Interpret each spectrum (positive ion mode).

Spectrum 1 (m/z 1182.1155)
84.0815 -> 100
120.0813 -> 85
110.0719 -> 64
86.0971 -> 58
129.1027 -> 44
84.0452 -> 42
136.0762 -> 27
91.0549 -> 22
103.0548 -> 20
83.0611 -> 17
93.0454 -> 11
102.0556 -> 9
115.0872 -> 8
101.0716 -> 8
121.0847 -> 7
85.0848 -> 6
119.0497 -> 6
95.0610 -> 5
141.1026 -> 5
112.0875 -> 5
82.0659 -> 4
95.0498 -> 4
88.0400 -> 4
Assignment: Small ions: 120.0813 C8H10N+, 115.0872 C5H11N2O+, 110.0719 C5H8N3+, 103.0548 C8H7+, 102.0556 C4H8NO2+, 101.0716 C4H9N2O+, 95.0610 C5H7N2+, 93.0454 C5H5N2+, 91.0549 C7H7+, 86.0971 C5H12N+, 84.0815 C5H10N+, 84.0452 C4H6NO+, 83.0611 C4H7N2+. Possible markers: 120.0813 (phenylalanine immonium), 110.0719 (histidine immonium), 91.0549 (benzyl or tropylium). No confident formula. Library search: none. RT = 148 s

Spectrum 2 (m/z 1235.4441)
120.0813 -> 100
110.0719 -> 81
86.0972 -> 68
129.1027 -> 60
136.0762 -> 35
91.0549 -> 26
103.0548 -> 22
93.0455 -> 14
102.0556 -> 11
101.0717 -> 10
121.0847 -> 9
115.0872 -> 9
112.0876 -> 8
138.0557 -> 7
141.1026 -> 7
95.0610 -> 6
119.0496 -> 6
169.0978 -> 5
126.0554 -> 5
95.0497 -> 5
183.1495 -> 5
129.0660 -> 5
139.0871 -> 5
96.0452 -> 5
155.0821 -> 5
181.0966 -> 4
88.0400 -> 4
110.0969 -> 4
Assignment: Small ions: 138.0557 C7H8NO2+, 120.0813 C8H10N+, 115.0872 C5H11N2O+, 112.0876 C5H10N3+, 110.0719 C5H8N3+, 103.0548 C8H7+, 102.0556 C4H8NO2+, 101.0717 C4H9N2O+, 95.0610 C5H7N2+, 93.0455 C5H5N2+, 91.0549 C7H7+, 86.0972 C5H12N+. Possible markers: 120.0813 (phenylalanine immonium), 110.0719 (histidine immonium), 91.0549 (benzyl or tropylium). No confident formula. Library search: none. RT = 152 s

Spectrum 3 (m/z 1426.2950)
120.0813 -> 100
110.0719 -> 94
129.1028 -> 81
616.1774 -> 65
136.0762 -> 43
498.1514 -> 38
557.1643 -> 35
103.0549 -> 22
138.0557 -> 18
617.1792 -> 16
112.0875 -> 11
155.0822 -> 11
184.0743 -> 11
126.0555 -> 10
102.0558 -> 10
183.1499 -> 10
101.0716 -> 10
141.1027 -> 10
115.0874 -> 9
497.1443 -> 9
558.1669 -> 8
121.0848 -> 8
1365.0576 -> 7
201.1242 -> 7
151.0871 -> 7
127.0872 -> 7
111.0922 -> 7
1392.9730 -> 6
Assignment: Small ions: 138.0557 C7H8NO2+, 127.0872 C6H11N2O+, 126.0555 C6H8NO2+, 120.0813 C8H10N+, 115.0874 C5H11N2O+, 112.0875 C5H10N3+, 111.0922 C6H11N2+, 110.0719 C5H8N3+, 103.0549 C8H7+, 102.0558 C4H8NO2+, 101.0716 C4H9N2O+. Possible markers: 120.0813 (phenylalanine immonium), 110.0719 (histidine immonium). No confident formula. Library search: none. RT = 168 s

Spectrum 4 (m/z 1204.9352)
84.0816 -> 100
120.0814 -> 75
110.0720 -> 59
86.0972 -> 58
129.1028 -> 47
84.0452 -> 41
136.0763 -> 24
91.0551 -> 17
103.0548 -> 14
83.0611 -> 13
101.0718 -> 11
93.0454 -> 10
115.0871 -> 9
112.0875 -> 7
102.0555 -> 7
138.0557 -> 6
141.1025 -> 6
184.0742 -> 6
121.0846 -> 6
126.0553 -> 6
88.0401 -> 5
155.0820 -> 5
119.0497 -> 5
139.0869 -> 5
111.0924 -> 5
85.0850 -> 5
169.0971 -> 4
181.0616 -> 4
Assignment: Small ions: 138.0557 C7H8NO2+, 136.0763 C8H10NO+, 120.0814 C8H10N+, 115.0871 C5H11N2O+, 112.0875 C5H10N3+, 110.0720 C5H8N3+, 103.0548 C8H7+, 102.0555 C4H8NO2+, 101.0718 C4H9N2O+, 93.0454 C5H5N2+, 91.0551 C7H7+, 88.0401 C3H6NO2+, 86.0972 C5H12N+, 84.0816 C5H10N+, 84.0452 C4H6NO+, 83.0611 C4H7N2+. Possible markers: 136.0763 (tyrosine immonium), 120.0814 (phenylalanine immonium), 110.0720 (histidine immonium). No confident formula. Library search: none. RT = 349 s

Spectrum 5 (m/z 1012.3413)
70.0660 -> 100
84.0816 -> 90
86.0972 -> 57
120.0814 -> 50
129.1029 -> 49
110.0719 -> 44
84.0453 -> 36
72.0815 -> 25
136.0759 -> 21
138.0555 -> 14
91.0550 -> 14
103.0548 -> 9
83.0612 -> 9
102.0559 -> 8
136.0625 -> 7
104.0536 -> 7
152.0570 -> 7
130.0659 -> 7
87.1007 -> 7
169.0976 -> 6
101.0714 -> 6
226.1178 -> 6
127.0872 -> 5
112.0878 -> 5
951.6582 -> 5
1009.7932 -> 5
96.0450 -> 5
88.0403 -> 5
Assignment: Small ions: 136.0625 C5H6N5+, 130.0659 C9H8N+, 129.1029 C6H13N2O+, 127.0872 C6H11N2O+, 120.0814 C8H10N+, 110.0719 C5H8N3+, 103.0548 C8H7+, 102.0559 C4H8NO2+, 101.0714 C4H9N2O+, 96.0450 C5H6NO+, 91.0550 C7H7+, 88.0403 C3H6NO2+, 86.0972 C5H12N+, 84.0816 C5H10N+, 84.0453 C4H6NO+, 83.0612 C4H7N2+, 72.0815 C4H10N+, 70.0660 C4H8N+. Possible markers: 120.0814 (phenylalanine immonium), 110.0719 (histidine immonium), 86.0972 (leucine or isoleucine immonium). No confident formula. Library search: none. RT = 358 s

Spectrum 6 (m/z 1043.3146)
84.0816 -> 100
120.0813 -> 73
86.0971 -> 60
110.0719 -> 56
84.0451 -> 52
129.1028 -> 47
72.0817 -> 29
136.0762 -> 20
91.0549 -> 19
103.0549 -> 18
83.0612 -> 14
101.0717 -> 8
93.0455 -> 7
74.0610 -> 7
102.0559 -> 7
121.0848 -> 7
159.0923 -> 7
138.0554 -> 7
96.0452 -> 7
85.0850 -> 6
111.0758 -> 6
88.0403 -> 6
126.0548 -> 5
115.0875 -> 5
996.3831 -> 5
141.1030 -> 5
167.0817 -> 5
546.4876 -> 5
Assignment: Small ions: 159.0923 C10H11N2+, 120.0813 C8H10N+, 115.0875 C5H11N2O+, 110.0719 C5H8N3+, 103.0549 C8H7+, 102.0559 C4H8NO2+, 101.0717 C4H9N2O+, 96.0452 C5H6NO+, 93.0455 C5H5N2+, 91.0549 C7H7+, 88.0403 C3H6NO2+, 86.0971 C5H12N+, 84.0816 C5H10N+, 84.0451 C4H6NO+, 83.0612 C4H7N2+, 74.0610 C3H8NO+, 72.0817 C4H10N+. Possible markers: 120.0813 (phenylalanine immonium), 110.0719 (histidine immonium), 91.0549 (benzyl or tropylium). No confident formula. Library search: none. RT = 359 s

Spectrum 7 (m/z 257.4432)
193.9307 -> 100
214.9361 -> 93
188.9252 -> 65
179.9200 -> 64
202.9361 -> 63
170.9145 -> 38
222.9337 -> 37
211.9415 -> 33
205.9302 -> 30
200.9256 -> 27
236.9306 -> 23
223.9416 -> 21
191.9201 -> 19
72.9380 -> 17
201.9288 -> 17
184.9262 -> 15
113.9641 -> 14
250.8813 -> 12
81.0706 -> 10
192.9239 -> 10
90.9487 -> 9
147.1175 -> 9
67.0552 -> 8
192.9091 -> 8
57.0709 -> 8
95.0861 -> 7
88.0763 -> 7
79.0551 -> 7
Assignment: Small ions: 57.0709 C4H9+. No confident formula. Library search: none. RT = 364 s

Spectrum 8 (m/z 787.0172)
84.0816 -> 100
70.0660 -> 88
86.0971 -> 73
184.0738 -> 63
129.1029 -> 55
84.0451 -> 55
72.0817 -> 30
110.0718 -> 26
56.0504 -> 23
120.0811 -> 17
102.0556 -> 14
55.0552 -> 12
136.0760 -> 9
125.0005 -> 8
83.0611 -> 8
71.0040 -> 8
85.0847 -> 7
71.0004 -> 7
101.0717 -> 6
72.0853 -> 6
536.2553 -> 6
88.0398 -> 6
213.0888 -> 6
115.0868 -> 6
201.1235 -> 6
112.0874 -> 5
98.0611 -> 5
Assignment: Small ions: 129.1029 C6H13N2O+, 120.0811 C8H10N+, 115.0868 C5H11N2O+, 112.0874 C5H10N3+, 110.0718 C5H8N3+, 102.0556 C4H8NO2+, 101.0717 C4H9N2O+, 88.0398 C3H6NO2+, 86.0971 C5H12N+, 84.0816 C5H10N+, 84.0451 C4H6NO+, 83.0611 C4H7N2+, 72.0817 C4H10N+, 70.0660 C4H8N+, 56.0504 C3H6N+, 55.0552 C4H7+. Possible markers: 120.0811 (phenylalanine immonium), 110.0718 (histidine immonium), 84.0816 (lysine or pipecolate immonium). No confident formula. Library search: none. RT = 365 s

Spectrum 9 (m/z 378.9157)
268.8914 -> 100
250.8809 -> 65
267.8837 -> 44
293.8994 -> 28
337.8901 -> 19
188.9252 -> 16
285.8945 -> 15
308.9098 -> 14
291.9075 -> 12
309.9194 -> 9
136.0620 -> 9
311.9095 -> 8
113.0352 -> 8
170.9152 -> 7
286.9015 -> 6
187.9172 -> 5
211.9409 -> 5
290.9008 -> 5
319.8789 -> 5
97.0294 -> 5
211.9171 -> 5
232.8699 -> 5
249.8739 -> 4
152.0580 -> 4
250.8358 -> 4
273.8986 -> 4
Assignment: Likely inorganic or metal-containing ion. (p = 0.65). RT = 381 s

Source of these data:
Organism or sample type: Mus musculus
MS platform: Q Exactive Plus
Preparation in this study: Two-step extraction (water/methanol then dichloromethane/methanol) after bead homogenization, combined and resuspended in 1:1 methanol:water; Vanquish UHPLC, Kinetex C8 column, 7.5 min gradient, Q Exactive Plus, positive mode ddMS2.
Latitude and longitude as deposited: 35.19 N, 97.44 W
Treatment: influenza A virus infection
Method: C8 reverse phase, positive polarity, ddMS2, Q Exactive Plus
Health: influenza
Extract: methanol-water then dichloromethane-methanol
Material: lung tissue
Data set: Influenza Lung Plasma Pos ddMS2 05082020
